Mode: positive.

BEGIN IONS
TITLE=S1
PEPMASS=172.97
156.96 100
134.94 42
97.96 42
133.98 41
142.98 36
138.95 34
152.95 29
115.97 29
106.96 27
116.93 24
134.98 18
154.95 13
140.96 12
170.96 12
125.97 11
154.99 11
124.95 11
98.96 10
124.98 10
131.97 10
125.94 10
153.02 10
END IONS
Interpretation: Likely inorganic or metal-containing ion. Observed at 1.2 min.

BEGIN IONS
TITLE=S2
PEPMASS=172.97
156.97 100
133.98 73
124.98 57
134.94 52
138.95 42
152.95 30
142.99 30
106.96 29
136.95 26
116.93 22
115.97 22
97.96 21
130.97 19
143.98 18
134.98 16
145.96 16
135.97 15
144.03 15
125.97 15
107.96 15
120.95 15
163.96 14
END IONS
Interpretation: Likely inorganic or metal-containing ion. Observed at 1.2 min.

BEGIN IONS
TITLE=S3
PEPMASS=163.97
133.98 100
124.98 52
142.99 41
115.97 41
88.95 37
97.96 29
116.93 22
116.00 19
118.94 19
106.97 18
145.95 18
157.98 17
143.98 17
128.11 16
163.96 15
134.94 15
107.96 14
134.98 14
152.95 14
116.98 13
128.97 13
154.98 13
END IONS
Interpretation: Likely inorganic or metal-containing ion. Observed at 1.2 min.

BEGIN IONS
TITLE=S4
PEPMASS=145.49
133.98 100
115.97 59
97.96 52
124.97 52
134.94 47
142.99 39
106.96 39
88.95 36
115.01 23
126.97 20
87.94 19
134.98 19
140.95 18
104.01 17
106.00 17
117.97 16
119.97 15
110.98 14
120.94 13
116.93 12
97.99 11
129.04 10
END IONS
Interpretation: Likely inorganic or metal-containing ion. This scan alone may not settle the call. Observed at 1.3 min.

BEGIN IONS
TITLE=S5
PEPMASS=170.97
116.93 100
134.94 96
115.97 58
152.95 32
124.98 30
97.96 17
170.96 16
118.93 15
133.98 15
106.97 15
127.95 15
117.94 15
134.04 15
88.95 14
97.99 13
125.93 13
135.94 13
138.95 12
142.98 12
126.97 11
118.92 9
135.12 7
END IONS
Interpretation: Likely inorganic or metal-containing ion. Observed at 1.3 min.

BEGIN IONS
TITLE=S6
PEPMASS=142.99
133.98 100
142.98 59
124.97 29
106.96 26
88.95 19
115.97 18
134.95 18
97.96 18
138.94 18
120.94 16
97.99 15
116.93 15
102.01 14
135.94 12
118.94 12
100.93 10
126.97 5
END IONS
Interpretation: Likely inorganic or metal-containing ion. Observed at 1.4 min.

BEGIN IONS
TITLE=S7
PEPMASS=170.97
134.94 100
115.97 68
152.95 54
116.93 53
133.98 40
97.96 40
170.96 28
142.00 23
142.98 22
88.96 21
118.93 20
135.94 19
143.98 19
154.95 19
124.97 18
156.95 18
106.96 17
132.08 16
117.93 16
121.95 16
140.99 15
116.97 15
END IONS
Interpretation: Likely inorganic or metal-containing ion. Observed at 1.4 min.

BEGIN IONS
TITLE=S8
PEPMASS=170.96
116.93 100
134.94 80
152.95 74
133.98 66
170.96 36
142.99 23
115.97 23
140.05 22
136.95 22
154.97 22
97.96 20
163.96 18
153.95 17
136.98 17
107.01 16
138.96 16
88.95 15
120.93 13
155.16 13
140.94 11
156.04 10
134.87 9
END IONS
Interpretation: Likely inorganic or metal-containing ion. Observed at 1.5 min.

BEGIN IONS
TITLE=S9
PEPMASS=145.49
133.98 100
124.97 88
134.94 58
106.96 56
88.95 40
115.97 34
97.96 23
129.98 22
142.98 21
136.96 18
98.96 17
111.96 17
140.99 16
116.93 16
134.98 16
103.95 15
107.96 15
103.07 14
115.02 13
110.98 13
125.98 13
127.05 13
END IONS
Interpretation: Likely inorganic or metal-containing ion. This scan alone may not settle the call. Observed at 1.6 min.

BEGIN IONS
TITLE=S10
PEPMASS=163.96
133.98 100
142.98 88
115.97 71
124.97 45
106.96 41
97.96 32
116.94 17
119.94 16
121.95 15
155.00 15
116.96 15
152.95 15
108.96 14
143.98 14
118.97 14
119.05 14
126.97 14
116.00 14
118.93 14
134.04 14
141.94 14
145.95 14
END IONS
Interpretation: Likely inorganic or metal-containing ion. Observed at 1.6 min.

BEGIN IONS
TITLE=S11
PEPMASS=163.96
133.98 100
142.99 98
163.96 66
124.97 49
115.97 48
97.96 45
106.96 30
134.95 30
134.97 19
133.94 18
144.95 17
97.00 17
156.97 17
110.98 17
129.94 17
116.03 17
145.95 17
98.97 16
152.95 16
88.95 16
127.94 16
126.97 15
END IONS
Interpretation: Likely inorganic or metal-containing ion. This scan alone may not settle the call. Observed at 1.6 min.

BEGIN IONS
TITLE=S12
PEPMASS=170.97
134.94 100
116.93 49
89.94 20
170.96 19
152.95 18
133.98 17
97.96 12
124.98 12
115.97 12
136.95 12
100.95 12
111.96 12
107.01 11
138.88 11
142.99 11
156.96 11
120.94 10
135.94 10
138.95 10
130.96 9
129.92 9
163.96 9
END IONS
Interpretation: Likely inorganic or metal-containing ion. This scan alone may not settle the call. Observed at 1.6 min.

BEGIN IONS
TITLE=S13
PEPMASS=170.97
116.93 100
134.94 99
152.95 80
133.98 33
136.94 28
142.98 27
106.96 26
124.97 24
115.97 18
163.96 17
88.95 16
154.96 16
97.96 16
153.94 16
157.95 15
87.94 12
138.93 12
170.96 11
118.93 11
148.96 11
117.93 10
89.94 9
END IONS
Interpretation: Likely inorganic or metal-containing ion. Observed at 1.7 min.

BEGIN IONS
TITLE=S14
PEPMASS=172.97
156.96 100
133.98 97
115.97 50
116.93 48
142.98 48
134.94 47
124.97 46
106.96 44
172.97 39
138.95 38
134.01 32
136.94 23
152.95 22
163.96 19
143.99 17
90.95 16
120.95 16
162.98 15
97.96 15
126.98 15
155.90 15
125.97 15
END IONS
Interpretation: Likely inorganic or metal-containing ion. This scan alone may not settle the call. Observed at 1.7 min.

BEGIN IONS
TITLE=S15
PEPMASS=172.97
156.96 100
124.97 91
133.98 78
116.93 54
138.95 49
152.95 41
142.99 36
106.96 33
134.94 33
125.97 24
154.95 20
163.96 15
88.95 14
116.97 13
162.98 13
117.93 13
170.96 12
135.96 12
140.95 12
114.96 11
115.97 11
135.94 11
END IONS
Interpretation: Likely inorganic or metal-containing ion. Observed at 1.8 min.

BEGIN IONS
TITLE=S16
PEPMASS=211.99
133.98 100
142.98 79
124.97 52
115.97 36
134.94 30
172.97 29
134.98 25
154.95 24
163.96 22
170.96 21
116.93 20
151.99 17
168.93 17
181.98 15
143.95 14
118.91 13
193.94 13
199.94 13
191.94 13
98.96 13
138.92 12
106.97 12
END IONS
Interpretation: Ion formula probably C5H7N3NaOS2+. Observed at 2.2 min.

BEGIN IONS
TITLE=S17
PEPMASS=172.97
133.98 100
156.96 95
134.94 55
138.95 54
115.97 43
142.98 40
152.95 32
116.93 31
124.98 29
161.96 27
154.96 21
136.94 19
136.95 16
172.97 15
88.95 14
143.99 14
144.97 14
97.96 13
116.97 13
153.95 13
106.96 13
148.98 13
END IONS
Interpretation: Likely inorganic or metal-containing ion. This scan alone may not settle the call. Observed at 2.3 min.

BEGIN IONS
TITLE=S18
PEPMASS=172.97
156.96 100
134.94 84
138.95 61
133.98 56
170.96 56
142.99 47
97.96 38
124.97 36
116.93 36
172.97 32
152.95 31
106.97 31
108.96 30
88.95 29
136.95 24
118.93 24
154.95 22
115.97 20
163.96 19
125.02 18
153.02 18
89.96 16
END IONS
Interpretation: Likely inorganic or metal-containing ion. This scan alone may not settle the call. Observed at 2.3 min.

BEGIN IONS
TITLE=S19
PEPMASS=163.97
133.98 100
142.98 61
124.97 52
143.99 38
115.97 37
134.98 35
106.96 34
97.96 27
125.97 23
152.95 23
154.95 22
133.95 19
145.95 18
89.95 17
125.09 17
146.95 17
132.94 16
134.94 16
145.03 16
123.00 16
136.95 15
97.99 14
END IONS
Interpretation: Likely inorganic or metal-containing ion. This scan alone may not settle the call. Observed at 2.3 min.

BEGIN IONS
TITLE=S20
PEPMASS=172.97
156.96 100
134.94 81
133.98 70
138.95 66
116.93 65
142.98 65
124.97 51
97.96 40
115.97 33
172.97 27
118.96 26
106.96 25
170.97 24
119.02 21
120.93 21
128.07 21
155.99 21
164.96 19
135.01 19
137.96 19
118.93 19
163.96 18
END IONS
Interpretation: Likely inorganic or metal-containing ion. This scan alone may not settle the call. Observed at 2.4 min.

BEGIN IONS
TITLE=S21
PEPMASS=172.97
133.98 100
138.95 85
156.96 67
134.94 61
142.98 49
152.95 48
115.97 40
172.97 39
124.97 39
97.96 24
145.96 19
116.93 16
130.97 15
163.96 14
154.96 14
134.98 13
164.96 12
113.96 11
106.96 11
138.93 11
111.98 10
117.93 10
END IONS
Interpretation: Likely inorganic or metal-containing ion. This scan alone may not settle the call. Observed at 2.4 min.

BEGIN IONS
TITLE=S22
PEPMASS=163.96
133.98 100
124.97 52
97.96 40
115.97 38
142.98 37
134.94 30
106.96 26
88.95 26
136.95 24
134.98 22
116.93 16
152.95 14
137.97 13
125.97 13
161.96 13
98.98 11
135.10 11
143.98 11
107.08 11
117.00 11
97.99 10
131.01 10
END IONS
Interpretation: Likely inorganic or metal-containing ion. Observed at 2.4 min.

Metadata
Source: Acropora yongei
Acquired on: maXis
Method: C18 UPLC, positive ESI, maXis Q-TOF
Extract: 70% methanol
Material: coral tissue extract
Project: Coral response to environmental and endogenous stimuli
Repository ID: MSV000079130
